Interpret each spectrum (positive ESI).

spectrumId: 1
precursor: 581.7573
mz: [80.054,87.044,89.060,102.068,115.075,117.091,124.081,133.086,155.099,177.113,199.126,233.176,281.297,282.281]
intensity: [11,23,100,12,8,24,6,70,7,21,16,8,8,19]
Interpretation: Small ions: 117.091 C6H13O2+, 115.075 C6H11O2+, 89.060 C4H9O2+, 87.044 C4H7O2+. Possible markers: 89.060 (polyethylene glycol unit). Eluted at 692 s.

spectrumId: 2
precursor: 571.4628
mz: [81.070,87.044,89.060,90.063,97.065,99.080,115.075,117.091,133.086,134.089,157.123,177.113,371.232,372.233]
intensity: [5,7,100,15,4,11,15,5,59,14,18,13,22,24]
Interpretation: Best ion formula, uncertain: C29H64NO9+. The selected precursor is its M+1 isotope peak. Eluted at 705 s.

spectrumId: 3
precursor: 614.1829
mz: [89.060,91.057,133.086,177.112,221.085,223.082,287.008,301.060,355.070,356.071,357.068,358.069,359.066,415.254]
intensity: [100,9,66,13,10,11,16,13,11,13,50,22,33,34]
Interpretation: Small ions: 89.060 C4H9O2+. Possible markers: 89.060 (polyethylene glycol unit). Eluted at 751 s.

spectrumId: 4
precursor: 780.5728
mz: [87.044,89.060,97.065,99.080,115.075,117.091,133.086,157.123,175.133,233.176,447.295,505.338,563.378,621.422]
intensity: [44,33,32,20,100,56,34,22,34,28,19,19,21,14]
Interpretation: Small ions: 157.123 C9H17O2+, 117.091 C6H13O2+, 115.075 C6H11O2+, 99.080 C6H11O+, 97.065 C6H9O+, 89.060 C4H9O2+, 87.044 C4H7O2+. Possible markers: 89.060 (polyethylene glycol unit). Eluted at 762 s.

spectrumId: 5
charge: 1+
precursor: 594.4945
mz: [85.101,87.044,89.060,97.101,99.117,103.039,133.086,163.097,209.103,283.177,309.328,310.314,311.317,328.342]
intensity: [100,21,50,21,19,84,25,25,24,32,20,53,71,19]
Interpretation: Small ions: 103.039 C4H7O3+, 99.117 C7H15+, 97.101 C7H13+, 89.060 C4H9O2+, 87.044 C4H7O2+, 85.101 C6H13+. Possible markers: 89.060 (polyethylene glycol unit). Eluted at 816 s.

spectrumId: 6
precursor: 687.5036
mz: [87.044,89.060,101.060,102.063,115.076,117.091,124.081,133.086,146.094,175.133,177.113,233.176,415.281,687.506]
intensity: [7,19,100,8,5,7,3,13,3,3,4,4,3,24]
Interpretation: Tentatively CCCCCCCCC=CCCCCCCCCOCCOCCOCCOCCOCCOCCOCCOCCOCCO or a related isomer (C36H72O10, [M+Na]+). Class: Organooxygen compounds. This ion alone may not settle the call. Eluted at 726 s.
Peak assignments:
87.044 C4H7O2+
101.060 C5H9O2+
115.076 C6H11O2+
117.091 C6H13O2+
687.506 C36H72NaO10+ (precursor)

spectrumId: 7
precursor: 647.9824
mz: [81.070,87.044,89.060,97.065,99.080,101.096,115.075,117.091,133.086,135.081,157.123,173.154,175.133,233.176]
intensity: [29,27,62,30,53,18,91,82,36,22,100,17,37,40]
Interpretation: Small ions: 173.154 C10H21O2+, 157.123 C9H17O2+, 135.081 C9H11O+, 117.091 C6H13O2+, 115.075 C6H11O2+, 101.096 C6H13O+, 99.080 C6H11O+, 97.065 C6H9O+, 89.060 C4H9O2+, 87.044 C4H7O2+, 81.070 C6H9+. Possible markers: 89.060 (polyethylene glycol unit). Eluted at 747 s.

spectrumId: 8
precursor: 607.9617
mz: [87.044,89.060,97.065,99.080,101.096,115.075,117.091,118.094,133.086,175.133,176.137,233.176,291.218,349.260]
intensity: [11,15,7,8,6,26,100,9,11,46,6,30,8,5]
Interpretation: Small ions: 117.091 C6H13O2+, 115.075 C6H11O2+, 101.096 C6H13O+, 89.060 C4H9O2+, 87.044 C4H7O2+. Eluted at 677 s.

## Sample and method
Source: Escherichia coli
Instrument: Orbitrap ID-X
This injection: extract: XAD resin; method: Orbitrap ID-X LC-MS/MS
Title: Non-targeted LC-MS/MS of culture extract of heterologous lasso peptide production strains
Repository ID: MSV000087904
